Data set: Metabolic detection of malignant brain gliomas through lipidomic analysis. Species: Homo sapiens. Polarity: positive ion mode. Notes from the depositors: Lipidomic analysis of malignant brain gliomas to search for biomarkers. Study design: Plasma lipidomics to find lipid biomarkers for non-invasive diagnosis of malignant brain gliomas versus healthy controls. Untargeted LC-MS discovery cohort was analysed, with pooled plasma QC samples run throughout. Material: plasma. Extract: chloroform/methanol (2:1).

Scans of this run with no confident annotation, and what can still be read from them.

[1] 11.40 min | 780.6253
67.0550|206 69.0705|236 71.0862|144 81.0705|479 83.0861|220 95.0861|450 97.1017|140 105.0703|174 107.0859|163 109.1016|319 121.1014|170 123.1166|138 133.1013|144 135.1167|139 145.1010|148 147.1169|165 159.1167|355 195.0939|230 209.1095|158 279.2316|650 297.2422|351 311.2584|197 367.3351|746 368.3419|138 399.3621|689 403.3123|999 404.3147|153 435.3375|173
By mass alone: 109.1016 C8H13+, 95.0861 C7H11+, 81.0705 C6H9+. No formula scored well. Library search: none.

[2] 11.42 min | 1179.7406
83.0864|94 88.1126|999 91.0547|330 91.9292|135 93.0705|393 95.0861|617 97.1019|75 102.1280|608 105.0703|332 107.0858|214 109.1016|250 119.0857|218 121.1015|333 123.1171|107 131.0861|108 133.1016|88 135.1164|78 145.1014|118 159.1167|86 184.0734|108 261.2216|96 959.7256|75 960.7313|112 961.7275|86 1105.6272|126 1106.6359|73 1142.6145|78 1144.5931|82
By mass alone: 102.1280 C6H16N+, 95.0861 C7H11+, 88.1126 C5H14N+. No formula scored well. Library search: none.

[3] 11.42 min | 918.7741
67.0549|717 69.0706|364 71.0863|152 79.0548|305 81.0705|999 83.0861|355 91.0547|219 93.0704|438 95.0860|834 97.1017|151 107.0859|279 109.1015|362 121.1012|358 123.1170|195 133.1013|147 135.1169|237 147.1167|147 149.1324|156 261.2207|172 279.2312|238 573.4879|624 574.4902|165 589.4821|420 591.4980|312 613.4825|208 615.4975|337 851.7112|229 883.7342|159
Fragments: 573.4879 C37H65O4+, 95.0860 C7H11+, 81.0705 C6H9+, 67.0549 C5H7+. Ion formula probably C56H104NO8+.

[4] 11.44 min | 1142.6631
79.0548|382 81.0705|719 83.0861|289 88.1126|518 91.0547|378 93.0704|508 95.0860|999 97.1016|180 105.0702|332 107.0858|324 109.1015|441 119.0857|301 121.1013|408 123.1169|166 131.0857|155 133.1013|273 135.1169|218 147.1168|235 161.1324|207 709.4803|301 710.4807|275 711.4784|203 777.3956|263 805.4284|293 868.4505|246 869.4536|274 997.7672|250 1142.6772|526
By mass alone: 95.0860 C7H11+, 88.1126 C5H14N+, 81.0705 C6H9+. No formula scored well. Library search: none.

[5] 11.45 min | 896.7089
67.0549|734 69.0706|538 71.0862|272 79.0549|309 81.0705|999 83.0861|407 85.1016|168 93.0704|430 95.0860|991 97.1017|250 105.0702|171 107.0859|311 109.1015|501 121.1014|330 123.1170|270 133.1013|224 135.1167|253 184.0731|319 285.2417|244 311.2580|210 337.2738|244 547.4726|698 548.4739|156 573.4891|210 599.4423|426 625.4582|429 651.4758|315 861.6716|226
Precursor loses H2O + NH3 to 861.6716. By mass alone: 95.0860 C7H11+, 81.0705 C6H9+, 67.0549 C5H7+. No formula scored well. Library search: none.

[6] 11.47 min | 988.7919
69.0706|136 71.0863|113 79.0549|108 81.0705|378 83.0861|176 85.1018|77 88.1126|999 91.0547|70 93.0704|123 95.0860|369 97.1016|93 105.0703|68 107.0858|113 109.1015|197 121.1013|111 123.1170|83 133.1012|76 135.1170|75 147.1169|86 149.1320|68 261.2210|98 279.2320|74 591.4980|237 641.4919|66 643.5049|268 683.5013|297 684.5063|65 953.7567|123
Precursor loses H2O + NH3 to 953.7567. By mass alone: 95.0860 C7H11+, 88.1126 C5H14N+, 81.0705 C6H9+. No formula scored well. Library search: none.

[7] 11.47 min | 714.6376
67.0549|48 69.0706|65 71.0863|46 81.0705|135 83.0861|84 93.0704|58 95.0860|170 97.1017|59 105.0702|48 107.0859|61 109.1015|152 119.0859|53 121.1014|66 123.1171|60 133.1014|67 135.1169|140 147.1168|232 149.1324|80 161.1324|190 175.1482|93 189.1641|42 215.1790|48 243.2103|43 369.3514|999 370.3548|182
Fragments: 369.3514 C27H45+, 161.1324 C12H17+, 147.1168 C11H15+, 95.0860 C7H11+. Ion formula probably C46H84NO4+. (p = 0.76)

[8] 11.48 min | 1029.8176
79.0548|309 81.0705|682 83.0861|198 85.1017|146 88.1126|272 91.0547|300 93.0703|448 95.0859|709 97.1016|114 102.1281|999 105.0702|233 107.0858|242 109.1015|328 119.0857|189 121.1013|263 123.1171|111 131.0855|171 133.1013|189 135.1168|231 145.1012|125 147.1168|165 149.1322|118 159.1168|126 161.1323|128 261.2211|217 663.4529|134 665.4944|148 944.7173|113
By mass alone: 102.1281 C6H16N+, 95.0859 C7H11+, 81.0705 C6H9+. No formula scored well. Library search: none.

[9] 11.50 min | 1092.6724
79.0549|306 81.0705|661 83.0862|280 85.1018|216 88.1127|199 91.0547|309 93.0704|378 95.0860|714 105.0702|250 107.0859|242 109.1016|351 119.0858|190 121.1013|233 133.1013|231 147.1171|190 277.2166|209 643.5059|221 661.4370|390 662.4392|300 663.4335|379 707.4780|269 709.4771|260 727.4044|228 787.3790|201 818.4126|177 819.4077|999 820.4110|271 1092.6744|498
By mass alone: 95.0860 C7H11+, 93.0704 C7H9+, 81.0705 C6H9+. No formula scored well. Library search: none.

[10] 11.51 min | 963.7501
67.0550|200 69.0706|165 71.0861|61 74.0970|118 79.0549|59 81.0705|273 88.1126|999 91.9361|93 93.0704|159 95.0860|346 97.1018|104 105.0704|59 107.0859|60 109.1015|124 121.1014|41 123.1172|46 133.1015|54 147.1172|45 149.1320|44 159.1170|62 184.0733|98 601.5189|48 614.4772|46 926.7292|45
By mass alone: 95.0860 C7H11+, 88.1126 C5H14N+, 81.0705 C6H9+. No formula scored well. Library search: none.

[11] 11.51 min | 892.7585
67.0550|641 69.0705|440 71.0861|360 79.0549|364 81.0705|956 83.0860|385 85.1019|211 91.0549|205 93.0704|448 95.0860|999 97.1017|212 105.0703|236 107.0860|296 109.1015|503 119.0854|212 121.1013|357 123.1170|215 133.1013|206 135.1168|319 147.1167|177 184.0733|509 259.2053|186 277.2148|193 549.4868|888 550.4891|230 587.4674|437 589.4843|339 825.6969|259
By mass alone: 95.0860 C7H11+, 81.0705 C6H9+, 67.0550 C5H7+. No formula scored well. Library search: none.

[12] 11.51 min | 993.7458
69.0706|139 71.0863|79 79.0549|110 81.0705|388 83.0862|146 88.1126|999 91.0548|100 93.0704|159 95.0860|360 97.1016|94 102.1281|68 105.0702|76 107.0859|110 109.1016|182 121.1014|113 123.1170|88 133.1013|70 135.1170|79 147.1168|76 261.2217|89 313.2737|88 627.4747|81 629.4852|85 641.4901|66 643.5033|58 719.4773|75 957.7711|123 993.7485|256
Precursor loses HCl to 957.7711. By mass alone: 95.0860 C7H11+, 88.1126 C5H14N+, 81.0705 C6H9+. No formula scored well. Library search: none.

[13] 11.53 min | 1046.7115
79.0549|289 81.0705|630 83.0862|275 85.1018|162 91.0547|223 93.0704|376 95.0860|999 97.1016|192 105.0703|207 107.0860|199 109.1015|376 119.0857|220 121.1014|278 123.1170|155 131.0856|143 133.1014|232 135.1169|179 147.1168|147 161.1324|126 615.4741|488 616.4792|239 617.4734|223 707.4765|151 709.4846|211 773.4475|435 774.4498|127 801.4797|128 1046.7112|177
By mass alone: 95.0860 C7H11+, 93.0704 C7H9+, 81.0705 C6H9+. No formula scored well. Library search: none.

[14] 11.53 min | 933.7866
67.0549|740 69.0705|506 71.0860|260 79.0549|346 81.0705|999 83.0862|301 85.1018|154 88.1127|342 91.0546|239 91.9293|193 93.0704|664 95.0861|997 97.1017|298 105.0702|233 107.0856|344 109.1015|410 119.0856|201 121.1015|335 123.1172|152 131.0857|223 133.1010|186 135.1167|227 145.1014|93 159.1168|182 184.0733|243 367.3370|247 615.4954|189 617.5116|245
Ion formula probably C56H105N2O8+. This ion alone may not settle the call. (p = 0.80)

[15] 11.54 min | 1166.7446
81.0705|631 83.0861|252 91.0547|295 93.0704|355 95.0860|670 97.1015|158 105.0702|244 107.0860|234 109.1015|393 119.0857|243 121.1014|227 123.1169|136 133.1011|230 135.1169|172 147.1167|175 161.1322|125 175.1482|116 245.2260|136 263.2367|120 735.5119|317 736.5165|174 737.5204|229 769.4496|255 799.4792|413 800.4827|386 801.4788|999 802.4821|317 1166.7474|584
By mass alone: 109.1015 C8H13+, 95.0860 C7H11+, 81.0705 C6H9+. No formula scored well. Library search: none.

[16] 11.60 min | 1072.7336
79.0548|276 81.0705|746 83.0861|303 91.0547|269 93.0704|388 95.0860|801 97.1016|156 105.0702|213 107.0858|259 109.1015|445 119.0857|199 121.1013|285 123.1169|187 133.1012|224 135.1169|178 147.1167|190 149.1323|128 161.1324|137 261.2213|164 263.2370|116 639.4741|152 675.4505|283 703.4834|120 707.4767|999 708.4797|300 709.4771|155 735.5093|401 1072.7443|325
By mass alone: 109.1015 C8H13+, 95.0860 C7H11+, 81.0705 C6H9+. No formula scored well. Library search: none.

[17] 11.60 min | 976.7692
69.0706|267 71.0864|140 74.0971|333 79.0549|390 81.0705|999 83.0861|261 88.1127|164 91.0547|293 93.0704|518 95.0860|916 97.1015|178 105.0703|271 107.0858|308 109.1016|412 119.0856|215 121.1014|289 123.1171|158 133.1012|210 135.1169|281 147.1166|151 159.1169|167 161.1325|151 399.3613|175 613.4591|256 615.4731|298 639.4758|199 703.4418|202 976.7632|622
By mass alone: 95.0860 C7H11+, 93.0704 C7H9+, 81.0705 C6H9+. No formula scored well. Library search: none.

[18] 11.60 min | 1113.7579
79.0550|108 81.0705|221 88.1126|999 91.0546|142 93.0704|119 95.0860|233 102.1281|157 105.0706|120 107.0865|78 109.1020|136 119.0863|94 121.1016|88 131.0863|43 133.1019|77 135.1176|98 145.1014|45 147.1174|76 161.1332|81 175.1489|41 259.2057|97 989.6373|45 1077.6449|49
By mass alone: 95.0860 C7H11+, 88.1126 C5H14N+, 81.0705 C6H9+. No formula scored well. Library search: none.

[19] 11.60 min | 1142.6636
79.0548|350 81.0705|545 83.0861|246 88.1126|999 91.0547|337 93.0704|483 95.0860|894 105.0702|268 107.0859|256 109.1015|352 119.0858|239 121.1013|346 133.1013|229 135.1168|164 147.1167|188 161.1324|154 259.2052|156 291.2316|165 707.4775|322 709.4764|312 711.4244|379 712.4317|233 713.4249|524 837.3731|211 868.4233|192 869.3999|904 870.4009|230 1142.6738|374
By mass alone: 95.0860 C7H11+, 88.1126 C5H14N+, 81.0705 C6H9+. No formula scored well. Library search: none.
